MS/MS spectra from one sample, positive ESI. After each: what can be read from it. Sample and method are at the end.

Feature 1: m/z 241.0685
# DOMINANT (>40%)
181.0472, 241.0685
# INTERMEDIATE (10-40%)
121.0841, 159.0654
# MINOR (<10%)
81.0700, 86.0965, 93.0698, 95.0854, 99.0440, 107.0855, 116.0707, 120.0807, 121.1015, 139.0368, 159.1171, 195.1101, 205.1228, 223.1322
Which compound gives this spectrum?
The ion is C9H14NaO6+. A better scan would help confirm this. It comes off at 5.0 min.
Annotated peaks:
- 81.0700 = C6H9+
- 93.0698 = C7H9+
- 95.0854 = C7H11+
- 99.0440 = C5H7O2+
- 139.0368 = C5H8NaO3+
- 159.0654 = C7H11O4+
- 181.0472 = C7H10NaO4+
- 241.0685 = C9H14NaO6+ precursor
Candidates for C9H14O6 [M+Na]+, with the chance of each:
- triacetin, CC(=O)OCC(COC(C)=O)OC(C)=O (0.24)
- other (0.76)

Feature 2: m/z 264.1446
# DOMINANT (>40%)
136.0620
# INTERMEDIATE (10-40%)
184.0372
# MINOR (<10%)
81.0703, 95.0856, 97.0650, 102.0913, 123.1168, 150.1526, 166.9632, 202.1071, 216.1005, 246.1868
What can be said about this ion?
Ion formula probably C11H22NO6+. This spectrum alone may not be enough to confirm it. Much of the strong signal is not assigned to this ion. It comes off at 5.0 min.

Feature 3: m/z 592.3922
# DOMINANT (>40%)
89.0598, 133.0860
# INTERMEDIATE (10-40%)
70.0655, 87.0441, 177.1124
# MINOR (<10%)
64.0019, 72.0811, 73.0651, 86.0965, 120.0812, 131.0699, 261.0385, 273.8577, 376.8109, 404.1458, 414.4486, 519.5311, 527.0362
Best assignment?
Likely formula C26H54O13 ([M+NH4]+, ion C26H58NO13+). Class: Organooxygen compounds. It comes off at 5.1 min.
Annotated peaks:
- 87.0441 = C4H7O2+
- 89.0598 = C4H9O2+
- 133.0860 = C6H13O3+
- 177.1124 = C8H17O4+
Candidates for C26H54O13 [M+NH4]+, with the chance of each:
- CCOCCOCCOCCOCCOCCOCCOCCOCCOCCOCCOCCOCCO (0.16)
- OCCOCCOCCOCCOCCOCCCCOCCOCCOCCOCCOCCOCCO (0.09)
- other (0.75)

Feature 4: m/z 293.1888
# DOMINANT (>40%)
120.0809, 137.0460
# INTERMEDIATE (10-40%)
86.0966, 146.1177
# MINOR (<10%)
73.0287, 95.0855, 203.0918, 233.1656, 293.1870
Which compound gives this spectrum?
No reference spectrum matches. No confident formula. Fragments with one fitting formula: 146.1177 C7H16NO2+, 86.0966 C5H12N+, 73.0287 C3H5O2+. Often a marker: 86.0966 (leucine or isoleucine immonium); isomers are possible. It comes off at 5.1 min.

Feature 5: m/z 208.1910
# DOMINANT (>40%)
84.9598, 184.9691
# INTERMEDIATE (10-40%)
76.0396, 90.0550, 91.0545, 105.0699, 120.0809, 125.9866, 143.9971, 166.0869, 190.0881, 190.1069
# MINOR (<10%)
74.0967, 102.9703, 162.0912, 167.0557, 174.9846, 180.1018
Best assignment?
Reads as inorganic or metal-containing ion. A better scan would help confirm this. It comes off at 5.0 min.

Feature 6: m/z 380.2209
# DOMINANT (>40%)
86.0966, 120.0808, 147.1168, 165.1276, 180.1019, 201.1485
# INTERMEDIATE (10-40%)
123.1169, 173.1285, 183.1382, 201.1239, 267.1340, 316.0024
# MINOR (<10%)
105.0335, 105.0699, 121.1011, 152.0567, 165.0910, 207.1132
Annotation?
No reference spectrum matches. Candidate ion formulas, none certain: C24H30NO3+ 0.09. Fragments with one fitting formula: 173.1285 C8H17N2O2+, 165.1276 C11H17O+, 147.1168 C11H15+, 123.1169 C9H15+, 121.1011 C9H13+, 120.0808 C8H10N+, 105.0699 C8H9+, 86.0966 C5H12N+. Often a marker: 120.0808 (phenylalanine immonium), 86.0966 (leucine or isoleucine immonium); isomers are possible. It comes off at 5.2 min.

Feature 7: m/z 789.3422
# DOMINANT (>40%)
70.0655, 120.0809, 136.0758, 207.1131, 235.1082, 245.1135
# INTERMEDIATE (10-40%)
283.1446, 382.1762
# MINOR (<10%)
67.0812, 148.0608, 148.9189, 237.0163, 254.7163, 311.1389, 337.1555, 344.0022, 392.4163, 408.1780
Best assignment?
Likely CC(N)C(=O)NC(Cc1ccc(O)cc1)C(=O)NC(Cc1ccccc1)C(=O)NC(Cc1ccc(O)cc1)C(=O)N1CCCC1C(=O)NC(CCC(=O)O)C(=O)O or a close isomer (C40H48N6O11, [M+H]+). It comes off at 5.0 min.
Annotated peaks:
- 70.0655 = C4H8N+
- 120.0809 = C8H10N+
- 136.0758 = C8H10NO+
- 148.0608 = C5H10NO4+
- 207.1131 = C11H15N2O2+
- 235.1082 = C12H15N2O3+
- 245.1135 = C10H17N2O5+
- 283.1446 = C17H19N2O2+
- 337.1555 = C20H21N2O3+
- 382.1762 = C21H24N3O4+
- 408.1780 = C19H26N3O7+
Candidates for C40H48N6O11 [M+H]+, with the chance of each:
- CC(N)C(=O)NC(Cc1ccc(O)cc1)C(=O)NC(Cc1ccccc1)C(=O)NC(Cc1ccc(O)cc1)C(=O)N1CCCC1C(=O)NC(CCC(=O)O)C(=O)O (0.76)
- other (0.24)

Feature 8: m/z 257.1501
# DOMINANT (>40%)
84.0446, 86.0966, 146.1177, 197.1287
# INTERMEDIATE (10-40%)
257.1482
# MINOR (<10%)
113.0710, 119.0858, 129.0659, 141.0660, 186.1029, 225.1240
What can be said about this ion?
Likely formula C12H20N2O4 ([M+H]+, ion C12H21N2O4+). It comes off at 5.1 min.
Annotated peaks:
- 84.0446 = C4H6NO+
- 86.0966 = C5H12N+
- 129.0659 = C5H9N2O2+
- 141.0660 = C6H9N2O2+
- 146.1177 = C7H16NO2+
- 197.1287 = C10H17N2O2+
- 225.1240 = C11H17N2O3+
- 257.1482 = C12H21N2O4+ precursor
Candidates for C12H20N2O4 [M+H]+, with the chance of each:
- Pyroglutamylleucine methyl ester, COC(=O)C(CC(C)C)NC(=O)C1CCC(=O)N1 (0.18)
- other (0.82)

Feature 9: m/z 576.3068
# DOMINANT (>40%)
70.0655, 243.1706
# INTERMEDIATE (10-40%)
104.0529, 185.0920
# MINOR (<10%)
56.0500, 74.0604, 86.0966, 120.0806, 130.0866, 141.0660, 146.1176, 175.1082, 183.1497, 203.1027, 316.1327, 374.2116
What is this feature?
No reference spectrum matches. No confident formula. Fragments with one fitting formula: 146.1176 C7H16NO2+, 70.0655 C4H8N+, 56.0500 C3H6N+. Often a marker: 70.0655 (proline immonium); isomers are possible. It comes off at 5.1 min.

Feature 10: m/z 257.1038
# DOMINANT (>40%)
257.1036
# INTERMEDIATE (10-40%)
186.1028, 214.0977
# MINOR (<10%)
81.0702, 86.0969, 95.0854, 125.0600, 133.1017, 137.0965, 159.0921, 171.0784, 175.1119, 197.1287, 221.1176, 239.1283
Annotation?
[M+H]+ of C13H12N4O2, probably Lumiflavin, Cc1cc2nc3c(O)nc(=O)nc-3n(C)c2cc1C. It comes off at 5.1 min.
Annotated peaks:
- 186.1028 = C11H12N3+
- 214.0977 = C12H12N3O+
- 257.1036 = C13H13N4O2+ precursor
Candidates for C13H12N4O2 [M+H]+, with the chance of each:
- Lumiflavin, Cc1cc2nc3c(O)nc(=O)nc-3n(C)c2cc1C (0.81)
- other (0.19)

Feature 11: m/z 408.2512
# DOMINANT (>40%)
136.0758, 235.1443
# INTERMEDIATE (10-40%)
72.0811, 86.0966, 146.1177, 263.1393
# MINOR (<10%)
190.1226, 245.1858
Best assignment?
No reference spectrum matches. No confident formula. Fragments with one fitting formula: 146.1177 C7H16NO2+, 136.0758 C8H10NO+, 86.0966 C5H12N+, 72.0811 C4H10N+. Often a marker: 136.0758 (tyrosine immonium), 86.0966 (leucine or isoleucine immonium); isomers are possible. It comes off at 5.2 min.

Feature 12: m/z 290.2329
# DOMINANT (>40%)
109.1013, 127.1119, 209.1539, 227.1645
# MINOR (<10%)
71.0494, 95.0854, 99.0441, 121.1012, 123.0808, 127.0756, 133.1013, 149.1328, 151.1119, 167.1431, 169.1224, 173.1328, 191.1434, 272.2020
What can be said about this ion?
Ion formula probably C15H32NO4+. It comes off at 5.1 min.
Annotated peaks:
- 71.0494 = C4H7O+
- 109.1013 = C8H13+
- 121.1012 = C9H13+
- 123.0808 = C8H11O+
- 127.0756 = C7H11O2+
- 127.1119 = C8H15O+
- 133.1013 = C10H13+
- 149.1328 = C11H17+
- 151.1119 = C10H15O+
- 173.1328 = C13H17+
- 191.1434 = C13H19O+
- 209.1539 = C13H21O2+
- 227.1645 = C13H23O3+

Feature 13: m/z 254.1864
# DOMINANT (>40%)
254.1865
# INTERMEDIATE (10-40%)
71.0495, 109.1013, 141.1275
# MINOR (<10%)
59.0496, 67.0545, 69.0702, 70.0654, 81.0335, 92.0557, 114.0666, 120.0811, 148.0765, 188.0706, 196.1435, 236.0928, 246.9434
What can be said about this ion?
Ion formula probably C13H24N3O2+. It comes off at 5.0 min.
Annotated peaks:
- 67.0545 = C5H7+
- 71.0495 = C4H7O+
- 109.1013 = C8H13+
- 114.0666 = C4H8N3O+
- 141.1275 = C9H17O+
- 254.1865 = C13H24N3O2+ precursor

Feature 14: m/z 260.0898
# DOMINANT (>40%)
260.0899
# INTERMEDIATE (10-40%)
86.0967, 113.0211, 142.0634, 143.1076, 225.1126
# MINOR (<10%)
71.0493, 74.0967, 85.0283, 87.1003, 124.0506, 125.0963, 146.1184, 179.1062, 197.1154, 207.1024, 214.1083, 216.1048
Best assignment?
Likely formula C12H15NO4 ([M+Na]+, ion C12H15NNaO4+). Another ion of the same compound would help confirm this. It comes off at 5.1 min.
Annotated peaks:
- 71.0493 = C4H7O+
- 74.0967 = C4H12N+
- 85.0283 = C4H5O2+
- 86.0967 = C5H12N+
- 113.0211 = C3H6NaO3+
- 125.0963 = C8H13O+
- 142.0634 = C8H9NNa+
- 179.1062 = C11H15O2+
- 207.1024 = C12H15O3+
- 260.0899 = C12H15NNaO4+ precursor

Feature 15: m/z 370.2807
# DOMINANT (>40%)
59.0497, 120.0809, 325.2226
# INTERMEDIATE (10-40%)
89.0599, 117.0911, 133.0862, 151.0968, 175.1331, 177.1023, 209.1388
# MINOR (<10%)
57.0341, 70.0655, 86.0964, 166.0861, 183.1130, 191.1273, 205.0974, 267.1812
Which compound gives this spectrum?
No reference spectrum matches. No confident formula. Mass differences fit C2H7N to 325.2226. Fragments with one fitting formula: 151.0968 C6H15O4+, 133.0862 C6H13O3+, 120.0809 C8H10N+, 117.0911 C6H13O2+, 89.0599 C4H9O2+, 86.0964 C5H12N+, 70.0655 C4H8N+, 59.0497 C3H7O+. Often a marker: 133.0862 (polyethylene glycol unit), 120.0809 (phenylalanine immonium), 89.0599 (polyethylene glycol unit); isomers are possible. It comes off at 5.0 min.

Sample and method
MS platform: Q Exactive
Sample metadata: extract: methanol-water 1:1; method: reverse phase C18, positive ESI, Q Exactive; material: Burger
Data set: Burger ingredients common human diet
MassIVE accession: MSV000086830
